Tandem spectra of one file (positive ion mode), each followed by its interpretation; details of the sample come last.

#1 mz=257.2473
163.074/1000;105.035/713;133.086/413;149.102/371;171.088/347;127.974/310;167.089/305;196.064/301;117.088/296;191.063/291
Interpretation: Ion formula probably C16H33O2+. This scan alone may not settle the call. Some main peaks are unassigned, so the spectrum may be mixed. Observed at 71 s.

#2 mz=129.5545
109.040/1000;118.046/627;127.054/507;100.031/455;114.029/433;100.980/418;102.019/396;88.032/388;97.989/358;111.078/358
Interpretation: No formula scored well. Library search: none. Observed at 81 s.

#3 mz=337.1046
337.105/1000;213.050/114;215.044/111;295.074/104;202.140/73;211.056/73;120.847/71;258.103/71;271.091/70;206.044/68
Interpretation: Ion formula probably C18H18NaO5+. Another ion of the same compound would help confirm this. Observed at 82 s.

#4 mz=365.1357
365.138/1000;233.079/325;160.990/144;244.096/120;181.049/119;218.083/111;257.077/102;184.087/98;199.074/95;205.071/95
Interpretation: Ion formula C20H22NaO5+; adduct and structure open. Another ion of the same compound would help confirm this. Observed at 82 s.

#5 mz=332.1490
149.061/1000 "C9H9O2+";105.033/187 "C7H5O+";315.136/154;150.062/145;114.105/103;221.118/89 "C13H17O3+";174.053/88;196.973/81;253.130/81;293.042/80
Interpretation: Ion formula probably C18H22NO5+. This scan alone may not settle the call. Observed at 82 s.

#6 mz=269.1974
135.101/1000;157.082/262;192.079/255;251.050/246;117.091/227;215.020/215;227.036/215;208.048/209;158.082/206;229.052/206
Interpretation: Possibly a dimer of the ion at 135.101. Fragments with one fitting formula: 135.101 C6H15O3+. No formula scored well. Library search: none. Observed at 82 s.

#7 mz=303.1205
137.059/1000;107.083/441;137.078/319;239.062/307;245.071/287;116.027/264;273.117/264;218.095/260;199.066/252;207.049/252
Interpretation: Ion formula probably C15H20NaO5+. Some main peaks are unassigned, so the spectrum may be mixed. Observed at 82 s.

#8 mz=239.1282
163.076/1000 "C10H11O2+ (C3H8O2 lost)";105.033/310 "C7H5O+";164.079/141;117.090/119 "C6H13O2+";130.052/82;195.066/80 "C10H11O4+ (C3H8 lost)";148.077/70;191.005/65;229.067/65;181.083/62
Interpretation: C13H19O4+; most likely C13H18O4 as [M+H]+. No structure assigned. Observed at 85 s.
Possible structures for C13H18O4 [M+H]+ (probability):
- 1-(2-hydroxypropoxy)propan-2-yl benzoate, CC(O)COCC(C)OC(=O)c1ccccc1: 20%
- 1-(1-hydroxypropan-2-yloxy)propan-2-yl benzoate, CC(CO)OCC(C)OC(=O)c1ccccc1: 5%
- not listed: 75%

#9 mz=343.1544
163.076/1000 "C10H11O2+";105.034/310 "C7H5O+";164.078/207;183.097/132;327.202/78;254.137/67;163.109/64;244.086/56;258.099/56;216.091/55
Interpretation: [M+H]+ of C20H22O5; probably Di(propylene glycol) dibenzoate, CC(COCC(C)OC(=O)c1ccccc1)OC(=O)c1ccccc1 or a near isomer. Observed at 85 s.
Possible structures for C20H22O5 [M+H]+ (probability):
- Di(propylene glycol) dibenzoate, CC(COCC(C)OC(=O)c1ccccc1)OC(=O)c1ccccc1: 43%
- 2-(2-benzoyloxypropoxy)propyl benzoate, CC(COC(=O)c1ccccc1)OCC(C)OC(=O)c1ccccc1: 7%
- 3-(3-benzoyloxypropoxy)propyl benzoate, O=C(OCCCOCCCOC(=O)c1ccccc1)c1ccccc1: 5%
- not listed: 45%

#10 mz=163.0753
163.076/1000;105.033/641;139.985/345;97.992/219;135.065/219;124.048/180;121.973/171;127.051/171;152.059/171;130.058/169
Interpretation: Ion formula probably C10H11O2+. Possibly formed in the source. Some main peaks are unassigned, so the spectrum may be mixed. Observed at 88 s.

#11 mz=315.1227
149.060/1000 "C9H9O2+";157.084/474;105.034/241 "C7H5O+";150.063/103;183.099/92;180.090/90;106.039/73;90.112/54;158.092/47;95.048/46
Interpretation: Tentatively Diethylene glycol dibenzoate, O=C(OCCOCCOC(=O)c1ccccc1)c1ccccc1 or a related isomer (C18H18O5, [M+H]+). Observed at 88 s.
Possible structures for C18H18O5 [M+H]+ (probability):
- Diethylene glycol dibenzoate, O=C(OCCOCCOC(=O)c1ccccc1)c1ccccc1: 43%
- not listed: 57%

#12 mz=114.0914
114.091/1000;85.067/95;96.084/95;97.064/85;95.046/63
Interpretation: Ion formula C6H12NO+; adduct and structure open. This scan alone may not settle the call. Observed at 93 s.

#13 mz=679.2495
365.136/1000;337.104/373;366.141/302;338.110/234;520.520/98;509.367/72;508.085/66 "C25H14N7O4S+";511.159/64;425.088/62;368.995/60
Interpretation: Ion formula probably C35H35N8O5S+. Observed at 93 s.
Possible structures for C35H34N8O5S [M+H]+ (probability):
- [C-]#[N+]C(=Cc1cc2c(s1)-c1ccc(N(C)CCOC(=O)NCc3ccc(COc4nc(N)nc5nc[nH]c45)cc3)cc1C2(C)C)C(=O)OC: 20%
- COC(=O)C(C#N)=Cc1cc2c(s1)-c1ccc(N(C)CCOC(=O)NCc3ccc(COc4nc(N)nc5nc[nH]c45)cc3)cc1C2(C)C: 6%
- not listed: 74%

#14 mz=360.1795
163.075/1000 "C10H11O2+";105.032/241 "C7H5O+";199.059/226 "C9H11O5+";180.093/208;164.079/166;149.070/110;277.092/108;283.054/104;140.045/99;219.094/98
Interpretation: Ion formula probably C20H26NO5+. This scan alone may not settle the call. Observed at 96 s.

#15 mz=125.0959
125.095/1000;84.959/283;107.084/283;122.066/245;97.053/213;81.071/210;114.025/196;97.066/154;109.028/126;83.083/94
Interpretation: Ion formula probably C8H13O+. Observed at 98 s.

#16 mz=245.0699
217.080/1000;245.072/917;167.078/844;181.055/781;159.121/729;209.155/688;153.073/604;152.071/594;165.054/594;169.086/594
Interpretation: Mass differences fit CH2O2 + H2O to 181.055. No formula scored well. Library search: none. Observed at 100 s.

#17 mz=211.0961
149.059/1000 "C9H9O2+ (C2H6O2 lost)";105.034/299 "C7H5O+";150.064/177;139.063/86;152.076/79;143.035/78 "C6H7O4+ (C5H8 lost)";169.112/76;148.033/73;191.088/67;129.162/66
Interpretation: Ion formula probably C11H15O4+. Observed at 103 s.
Possible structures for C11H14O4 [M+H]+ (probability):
- 2-(2-Hydroxyethoxy)ethyl benzoate, O=C(OCCOCCO)c1ccccc1: 39%
- not listed: 61%

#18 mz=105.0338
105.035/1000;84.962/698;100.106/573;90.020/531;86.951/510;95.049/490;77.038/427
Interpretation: Ion formula probably C7H5O+. This scan alone may not settle the call. Some main peaks are unassigned, so the spectrum may be mixed. Observed at 104 s.

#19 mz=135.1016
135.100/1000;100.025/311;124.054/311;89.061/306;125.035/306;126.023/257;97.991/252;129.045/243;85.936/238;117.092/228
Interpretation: Ion formula probably C6H15O3+. Observed at 107 s.

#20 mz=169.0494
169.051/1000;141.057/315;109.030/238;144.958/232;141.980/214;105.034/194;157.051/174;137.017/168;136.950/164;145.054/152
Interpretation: Ion formula probably C8H9O4+. Some main peaks are unassigned, so the spectrum may be mixed. Observed at 108 s.

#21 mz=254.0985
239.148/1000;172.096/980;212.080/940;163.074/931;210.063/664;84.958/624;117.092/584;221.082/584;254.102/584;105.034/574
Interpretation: No formula scored well. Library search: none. Observed at 109 s.

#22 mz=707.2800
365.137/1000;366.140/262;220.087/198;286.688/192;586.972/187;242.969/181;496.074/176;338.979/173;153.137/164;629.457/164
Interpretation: Ion formula probably C40H44NaO10+. Another ion of the same compound would help confirm this. Observed at 110 s.

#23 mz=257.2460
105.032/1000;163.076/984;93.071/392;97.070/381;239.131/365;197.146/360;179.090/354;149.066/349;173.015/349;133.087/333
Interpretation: Ion formula probably C16H33O2+. This scan alone may not settle the call. Some main peaks are unassigned, so the spectrum may be mixed. Observed at 111 s.

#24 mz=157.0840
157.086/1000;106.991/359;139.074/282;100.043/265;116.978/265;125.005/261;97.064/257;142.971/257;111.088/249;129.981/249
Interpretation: Mass differences fit H2O to 139.074. No formula scored well. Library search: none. Observed at 119 s.

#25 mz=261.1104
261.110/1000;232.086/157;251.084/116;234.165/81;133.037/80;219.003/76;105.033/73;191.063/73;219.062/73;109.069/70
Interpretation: Ion formula probably C13H18NaO4+. Another ion of the same compound would help confirm this. Observed at 120 s.

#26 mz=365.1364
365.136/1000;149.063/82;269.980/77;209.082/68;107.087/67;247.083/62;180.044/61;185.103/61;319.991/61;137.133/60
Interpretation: Ion formula C20H22NaO5+; adduct and structure open. Another ion of the same compound would help confirm this. Observed at 120 s.

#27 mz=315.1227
149.060/1000 "C9H9O2+";150.061/192;105.035/169 "C7H5O+";199.060/51 "C9H11O5+";225.097/50;135.821/49;183.063/49;139.028/48;266.064/45;112.097/45
Interpretation: Ion formula probably C18H19O5+. Observed at 120 s.
Possible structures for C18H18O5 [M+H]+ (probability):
- Diethylene glycol dibenzoate, O=C(OCCOCCOC(=O)c1ccccc1)c1ccccc1: 43%
- not listed: 57%

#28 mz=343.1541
163.076/1000 "C10H11O2+";105.034/338 "C7H5O+";164.080/175;285.021/53;167.112/52;213.042/51;183.101/48 "C10H15O3+";154.805/47;301.074/46;181.054/45
Interpretation: [M+H]+ of C20H22O5; best candidate, uncertain: Di(propylene glycol) dibenzoate, CC(COCC(C)OC(=O)c1ccccc1)OC(=O)c1ccccc1. Likely class: Benzene and substituted derivatives. Observed at 121 s.
Possible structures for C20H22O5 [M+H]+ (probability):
- Di(propylene glycol) dibenzoate, CC(COCC(C)OC(=O)c1ccccc1)OC(=O)c1ccccc1: 54%
- 2-(2-benzoyloxypropoxy)propyl benzoate, CC(COC(=O)c1ccccc1)OCC(C)OC(=O)c1ccccc1: 8%
- 3-(3-benzoyloxypropoxy)propyl benzoate, O=C(OCCCOCCCOC(=O)c1ccccc1)c1ccccc1: 7%
- not listed: 31%

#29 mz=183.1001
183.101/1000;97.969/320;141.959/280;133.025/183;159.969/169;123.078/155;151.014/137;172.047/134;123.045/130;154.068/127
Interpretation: Ion formula C10H15O3+; adduct and structure open. This scan alone may not settle the call. Some main peaks are unassigned, so the spectrum may be mixed. Observed at 122 s.

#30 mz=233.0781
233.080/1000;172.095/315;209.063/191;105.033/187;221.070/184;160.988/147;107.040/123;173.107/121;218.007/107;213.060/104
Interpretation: Ion formula probably C11H14NaO4+. Another ion of the same compound would help confirm this. Observed at 123 s.

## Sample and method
Species: Homo sapiens
Instrument: maXis (Bruker Daltonics maXis series)
Preparation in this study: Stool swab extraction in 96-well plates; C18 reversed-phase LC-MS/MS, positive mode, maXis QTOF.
Sample: material: human stool
Project: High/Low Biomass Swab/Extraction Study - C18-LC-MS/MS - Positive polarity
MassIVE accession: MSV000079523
